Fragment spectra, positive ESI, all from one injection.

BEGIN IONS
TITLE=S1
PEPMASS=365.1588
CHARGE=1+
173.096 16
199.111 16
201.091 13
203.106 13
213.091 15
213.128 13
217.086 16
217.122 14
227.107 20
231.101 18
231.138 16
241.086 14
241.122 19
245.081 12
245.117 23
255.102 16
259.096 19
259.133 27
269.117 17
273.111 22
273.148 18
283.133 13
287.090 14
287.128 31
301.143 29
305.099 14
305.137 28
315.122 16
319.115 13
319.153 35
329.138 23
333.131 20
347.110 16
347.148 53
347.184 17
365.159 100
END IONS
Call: Likely formula C19H24O7 ([M+H]+, ion C19H25O7+). Retention time: 6.0 min.
Peak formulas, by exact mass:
  173.096 = C12H13O+
  199.111 = C14H15O+
  201.091 = C13H13O2+
  203.106 = C13H15O2+
  213.091 = C14H13O2+
  213.128 = C15H17O+
  217.086 = C13H13O3+
  217.122 = C14H17O2+
  227.107 = C15H15O2+
  231.101 = C14H15O3+
  231.138 = C15H19O2+
  241.122 = C16H17O2+
  245.081 = C14H13O4+
  245.117 = C15H17O3+
  255.102 = C16H15O3+
  259.133 = C16H19O3+
  269.117 = C17H17O3+
  283.133 = C18H19O3+
  287.128 = C17H19O4+
  301.143 = C18H21O4+
  365.159 = C19H25O7+ (precursor)

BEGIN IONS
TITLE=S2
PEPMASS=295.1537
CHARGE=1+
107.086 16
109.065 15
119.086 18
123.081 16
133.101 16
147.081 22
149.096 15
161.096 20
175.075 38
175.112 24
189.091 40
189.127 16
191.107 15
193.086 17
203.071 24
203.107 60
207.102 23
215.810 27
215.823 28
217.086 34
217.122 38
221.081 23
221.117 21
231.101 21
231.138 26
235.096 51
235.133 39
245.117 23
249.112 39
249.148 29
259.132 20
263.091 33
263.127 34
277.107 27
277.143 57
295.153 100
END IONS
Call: Likely formula C16H22O5 ([M+H]+, ion C16H23O5+). Retention time: 6.0 min.
Peak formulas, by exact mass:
  107.086 = C8H11+
  109.065 = C7H9O+
  119.086 = C9H11+
  123.081 = C8H11O+
  133.101 = C10H13+
  147.081 = C10H11O+
  149.096 = C10H13O+
  161.096 = C11H13O+
  175.075 = C11H11O2+
  175.112 = C12H15O+
  189.091 = C12H13O2+
  189.127 = C13H17O+
  191.107 = C12H15O2+
  193.086 = C11H13O3+
  203.107 = C13H15O2+
  207.102 = C12H15O3+
  217.086 = C13H13O3+
  217.122 = C14H17O2+
  221.081 = C12H13O4+
  221.117 = C13H17O3+
  231.101 = C14H15O3+
  231.138 = C15H19O2+
  235.096 = C13H15O4+
  235.133 = C14H19O3+
  245.117 = C15H17O3+
  249.112 = C14H17O4+
  249.148 = C15H21O3+
  295.153 = C16H23O5+ (precursor)

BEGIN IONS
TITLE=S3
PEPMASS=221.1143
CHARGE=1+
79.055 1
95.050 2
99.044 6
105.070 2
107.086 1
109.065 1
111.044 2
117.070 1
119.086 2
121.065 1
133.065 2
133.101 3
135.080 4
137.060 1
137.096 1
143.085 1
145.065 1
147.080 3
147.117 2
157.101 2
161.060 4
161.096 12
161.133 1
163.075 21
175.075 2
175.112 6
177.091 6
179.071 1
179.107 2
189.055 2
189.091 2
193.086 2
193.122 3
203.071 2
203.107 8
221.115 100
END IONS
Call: Likely formula C11H18O3 ([M+Na]+, ion C11H18NaO3+). Retention time: 5.7 min.

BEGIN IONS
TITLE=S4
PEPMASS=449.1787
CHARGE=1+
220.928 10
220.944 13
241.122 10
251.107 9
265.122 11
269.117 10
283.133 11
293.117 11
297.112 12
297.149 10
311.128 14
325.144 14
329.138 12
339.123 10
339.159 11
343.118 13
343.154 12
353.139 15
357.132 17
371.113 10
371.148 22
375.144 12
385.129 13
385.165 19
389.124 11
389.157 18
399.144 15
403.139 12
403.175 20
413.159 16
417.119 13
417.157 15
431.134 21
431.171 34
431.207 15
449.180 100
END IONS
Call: Likely formula C23H28O9 ([M+H]+, ion C23H29O9+). Retention time: 6.0 min.
Peak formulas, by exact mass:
  241.122 = C16H17O2+
  251.107 = C17H15O2+
  265.122 = C18H17O2+
  269.117 = C17H17O3+
  283.133 = C18H19O3+
  297.112 = C18H17O4+
  297.149 = C19H21O3+
  311.128 = C19H19O4+
  325.144 = C20H21O4+
  339.123 = C20H19O5+
  339.159 = C21H23O4+
  343.118 = C19H19O6+
  343.154 = C20H23O5+
  353.139 = C21H21O5+
  371.113 = C20H19O7+
  375.144 = C20H23O7+
  385.129 = C21H21O7+
  385.165 = C22H25O6+
  389.124 = C20H21O8+
  399.144 = C22H23O7+
  403.139 = C21H23O8+
  403.175 = C22H27O7+
  431.171 = C23H27O8+
  449.180 = C23H29O9+ (precursor)

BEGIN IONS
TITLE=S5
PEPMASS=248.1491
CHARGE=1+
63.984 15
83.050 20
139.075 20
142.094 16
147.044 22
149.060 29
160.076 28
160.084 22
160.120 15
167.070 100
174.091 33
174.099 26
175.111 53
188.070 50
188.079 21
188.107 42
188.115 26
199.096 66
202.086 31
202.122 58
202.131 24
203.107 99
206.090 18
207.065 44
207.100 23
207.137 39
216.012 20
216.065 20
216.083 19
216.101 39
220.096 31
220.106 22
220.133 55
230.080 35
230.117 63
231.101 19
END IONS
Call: The ion is C11H22NO5+. Retention time: 5.8 min.

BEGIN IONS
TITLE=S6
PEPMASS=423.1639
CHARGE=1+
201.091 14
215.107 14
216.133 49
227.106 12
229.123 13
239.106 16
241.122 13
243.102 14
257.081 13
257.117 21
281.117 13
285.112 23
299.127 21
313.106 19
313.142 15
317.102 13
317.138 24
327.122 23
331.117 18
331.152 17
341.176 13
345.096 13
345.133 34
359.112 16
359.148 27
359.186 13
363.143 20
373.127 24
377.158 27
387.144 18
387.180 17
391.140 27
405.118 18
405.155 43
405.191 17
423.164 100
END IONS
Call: Best ion formula, uncertain: C21H27O9+. Retention time: 5.7 min.

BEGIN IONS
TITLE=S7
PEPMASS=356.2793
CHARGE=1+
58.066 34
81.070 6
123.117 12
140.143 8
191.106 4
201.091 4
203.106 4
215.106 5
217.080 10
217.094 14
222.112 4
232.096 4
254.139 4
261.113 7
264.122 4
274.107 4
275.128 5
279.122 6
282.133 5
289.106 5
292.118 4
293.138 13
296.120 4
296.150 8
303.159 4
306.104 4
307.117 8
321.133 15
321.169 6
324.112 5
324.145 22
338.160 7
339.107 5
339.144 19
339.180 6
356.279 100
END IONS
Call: The ion is C20H38NO4+. Retention time: 5.8 min.

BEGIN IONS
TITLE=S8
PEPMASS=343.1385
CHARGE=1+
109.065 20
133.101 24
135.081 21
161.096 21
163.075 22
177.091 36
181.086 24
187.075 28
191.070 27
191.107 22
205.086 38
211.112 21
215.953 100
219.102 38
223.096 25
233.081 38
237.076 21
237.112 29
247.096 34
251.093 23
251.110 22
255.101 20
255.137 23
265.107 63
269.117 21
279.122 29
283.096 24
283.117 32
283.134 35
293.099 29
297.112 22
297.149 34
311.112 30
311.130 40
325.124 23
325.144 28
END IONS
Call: Likely formula C16H22O8 ([M+H]+, ion C16H23O8+). Retention time: 5.7 min.
Peak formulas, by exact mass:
  109.065 = C7H9O+
  133.101 = C10H13+
  135.081 = C9H11O+
  161.096 = C11H13O+
  163.075 = C10H11O2+
  177.091 = C11H13O2+
  181.086 = C10H13O3+
  187.075 = C12H11O2+
  191.070 = C11H11O3+
  191.107 = C12H15O2+
  205.086 = C12H13O3+
  211.112 = C15H15O+
  219.102 = C13H15O3+
  223.096 = C12H15O4+
  233.081 = C13H13O4+
  237.076 = C12H13O5+
  237.112 = C13H17O4+
  247.096 = C14H15O4+
  265.107 = C14H17O5+

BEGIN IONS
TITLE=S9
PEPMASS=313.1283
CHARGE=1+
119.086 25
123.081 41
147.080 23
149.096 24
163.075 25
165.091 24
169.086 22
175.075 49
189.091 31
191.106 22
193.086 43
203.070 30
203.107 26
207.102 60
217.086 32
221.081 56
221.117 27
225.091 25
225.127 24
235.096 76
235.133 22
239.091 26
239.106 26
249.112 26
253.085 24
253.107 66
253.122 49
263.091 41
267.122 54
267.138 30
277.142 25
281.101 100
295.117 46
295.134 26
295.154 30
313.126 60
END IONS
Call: Likely formula C15H20O7 ([M+H]+, ion C15H21O7+). Retention time: 5.7 min.
Peak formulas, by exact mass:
  119.086 = C9H11+
  123.081 = C8H11O+
  147.080 = C10H11O+
  149.096 = C10H13O+
  163.075 = C10H11O2+
  165.091 = C10H13O2+
  169.086 = C9H13O3+
  175.075 = C11H11O2+
  189.091 = C12H13O2+
  191.106 = C12H15O2+
  193.086 = C11H13O3+
  203.070 = C12H11O3+
  203.107 = C13H15O2+
  207.102 = C12H15O3+
  217.086 = C13H13O3+
  221.081 = C12H13O4+
  221.117 = C13H17O3+
  235.096 = C13H15O4+
  235.133 = C14H19O3+
  239.091 = C12H15O5+
  249.112 = C14H17O4+
  253.107 = C13H17O5+
  263.091 = C14H15O5+
  267.122 = C14H19O5+
  313.126 = C15H21O7+ (precursor)

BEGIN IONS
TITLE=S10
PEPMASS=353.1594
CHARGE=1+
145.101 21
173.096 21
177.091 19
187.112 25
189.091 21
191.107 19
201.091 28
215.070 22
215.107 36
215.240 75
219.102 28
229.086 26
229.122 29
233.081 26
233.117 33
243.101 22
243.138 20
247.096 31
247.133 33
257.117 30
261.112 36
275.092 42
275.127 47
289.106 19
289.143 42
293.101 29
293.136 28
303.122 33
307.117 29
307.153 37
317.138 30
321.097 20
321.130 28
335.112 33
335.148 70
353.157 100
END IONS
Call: Neutral losses: 2 H2O to 317.138, CH2O2 + H2O to 289.143, C6H10O5 to 191.107, C6H12O6 to 173.096. By mass alone: 145.101 C11H13+. Retention time: 5.7 min.

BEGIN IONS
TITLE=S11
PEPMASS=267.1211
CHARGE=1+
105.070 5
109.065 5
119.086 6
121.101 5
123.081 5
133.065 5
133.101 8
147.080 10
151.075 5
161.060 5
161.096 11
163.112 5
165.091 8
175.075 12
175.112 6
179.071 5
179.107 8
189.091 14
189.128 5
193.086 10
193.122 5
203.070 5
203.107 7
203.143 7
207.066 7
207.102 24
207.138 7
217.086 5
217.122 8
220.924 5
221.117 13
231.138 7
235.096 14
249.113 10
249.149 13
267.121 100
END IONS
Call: Best ion formula, uncertain: C12H20NaO5+. This ion alone may not settle the call. Retention time: 6.0 min.
Peak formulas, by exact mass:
  105.070 = C8H9+
  109.065 = C7H9O+
  119.086 = C9H11+
  121.101 = C9H13+
  123.081 = C8H11O+
  133.065 = C9H9O+
  133.101 = C10H13+
  147.080 = C10H11O+
  151.075 = C9H11O2+
  161.060 = C10H9O2+
  161.096 = C11H13O+
  163.112 = C11H15O+
  165.091 = C10H13O2+
  175.075 = C11H11O2+
  175.112 = C12H15O+
  179.071 = C10H11O3+
  179.107 = C11H15O2+
  189.091 = C12H13O2+
  193.086 = C11H13O3+
  193.122 = C12H17O2+
  207.102 = C12H15O3+
  267.121 = C12H20NaO5+ (precursor)

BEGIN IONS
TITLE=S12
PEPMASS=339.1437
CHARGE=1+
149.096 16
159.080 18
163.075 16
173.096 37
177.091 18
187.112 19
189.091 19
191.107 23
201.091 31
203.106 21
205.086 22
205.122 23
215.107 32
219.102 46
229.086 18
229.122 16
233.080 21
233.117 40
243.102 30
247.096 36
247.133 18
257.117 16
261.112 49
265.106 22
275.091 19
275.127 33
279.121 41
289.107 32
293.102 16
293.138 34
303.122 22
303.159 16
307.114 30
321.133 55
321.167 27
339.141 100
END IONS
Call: Neutral losses: C2H6O to 293.102, CH2O2 + H2O to 275.127, C6H10O5 to 177.091, C6H12O6 to 159.080. By mass alone: 149.096 C10H13O+. Retention time: 5.6 min.

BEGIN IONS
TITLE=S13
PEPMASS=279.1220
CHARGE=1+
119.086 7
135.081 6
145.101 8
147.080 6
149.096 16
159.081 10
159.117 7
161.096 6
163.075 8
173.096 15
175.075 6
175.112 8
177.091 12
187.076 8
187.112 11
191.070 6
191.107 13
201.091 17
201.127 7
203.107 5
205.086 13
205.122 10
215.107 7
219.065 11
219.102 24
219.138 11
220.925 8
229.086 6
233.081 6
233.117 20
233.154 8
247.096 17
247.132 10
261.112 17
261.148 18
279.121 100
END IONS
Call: Neutral losses: H2O to 261.112, CH4O to 247.096, CH2O2 to 233.117, C2H4O2 to 219.102. By mass alone: 159.117 C12H15+, 149.096 C10H13O+, 145.101 C11H13+, 135.081 C9H11O+, 119.086 C9H11+. Retention time: 6.0 min.

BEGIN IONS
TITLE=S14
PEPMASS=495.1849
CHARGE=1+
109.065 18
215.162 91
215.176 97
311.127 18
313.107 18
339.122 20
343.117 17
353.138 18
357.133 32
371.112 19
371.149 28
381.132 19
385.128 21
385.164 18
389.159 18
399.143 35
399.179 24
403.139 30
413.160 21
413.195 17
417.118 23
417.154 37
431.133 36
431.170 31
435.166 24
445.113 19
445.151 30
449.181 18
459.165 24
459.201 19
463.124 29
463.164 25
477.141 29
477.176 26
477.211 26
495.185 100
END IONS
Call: Best ion formula, uncertain: C24H31O11+. Retention time: 5.8 min.
Peak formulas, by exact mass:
  109.065 = C7H9O+
  313.107 = C18H17O5+
  353.138 = C21H21O5+
  357.133 = C20H21O6+
  371.149 = C21H23O6+
  385.128 = C21H21O7+
  385.164 = C22H25O6+
  403.139 = C21H23O8+
  413.160 = C23H25O7+
  417.118 = C21H21O9+
  417.154 = C22H25O8+
  431.133 = C22H23O9+
  431.170 = C23H27O8+
  435.166 = C22H27O9+
  445.151 = C23H25O9+
  449.181 = C23H29O9+
  459.165 = C24H27O9+
  477.176 = C24H29O10+
  495.185 = C24H31O11+ (precursor)

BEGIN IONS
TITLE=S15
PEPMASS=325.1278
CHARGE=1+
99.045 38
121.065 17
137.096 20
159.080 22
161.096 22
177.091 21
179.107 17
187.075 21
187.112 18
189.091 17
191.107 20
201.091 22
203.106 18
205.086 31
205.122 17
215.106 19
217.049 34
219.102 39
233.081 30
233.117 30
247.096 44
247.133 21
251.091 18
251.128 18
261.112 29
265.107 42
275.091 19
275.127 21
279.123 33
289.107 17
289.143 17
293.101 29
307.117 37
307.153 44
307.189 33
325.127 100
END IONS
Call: Likely formula C16H20O7 ([M+H]+, ion C16H21O7+). Retention time: 5.6 min.
Peak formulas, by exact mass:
  99.045 = C5H7O2+
  121.065 = C8H9O+
  137.096 = C9H13O+
  159.080 = C11H11O+
  161.096 = C11H13O+
  177.091 = C11H13O2+
  179.107 = C11H15O2+
  187.075 = C12H11O2+
  187.112 = C13H15O+
  189.091 = C12H13O2+
  191.107 = C12H15O2+
  201.091 = C13H13O2+
  203.106 = C13H15O2+
  205.086 = C12H13O3+
  205.122 = C13H17O2+
  215.106 = C14H15O2+
  219.102 = C13H15O3+
  233.081 = C13H13O4+
  233.117 = C14H17O3+
  247.096 = C14H15O4+
  247.133 = C15H19O3+
  251.091 = C13H15O5+
  251.128 = C14H19O4+
  265.107 = C14H17O5+
  275.091 = C15H15O5+
  279.123 = C15H19O5+
  325.127 = C16H21O7+ (precursor)

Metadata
Source given for the study: environmental samples
Preparation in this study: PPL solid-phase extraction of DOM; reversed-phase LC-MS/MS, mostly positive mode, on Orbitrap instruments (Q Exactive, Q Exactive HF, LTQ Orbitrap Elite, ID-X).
Sample: method: laboratory 8; extract: PPL solid-phase extraction; material: algae extract 5% in marine DOM
Project: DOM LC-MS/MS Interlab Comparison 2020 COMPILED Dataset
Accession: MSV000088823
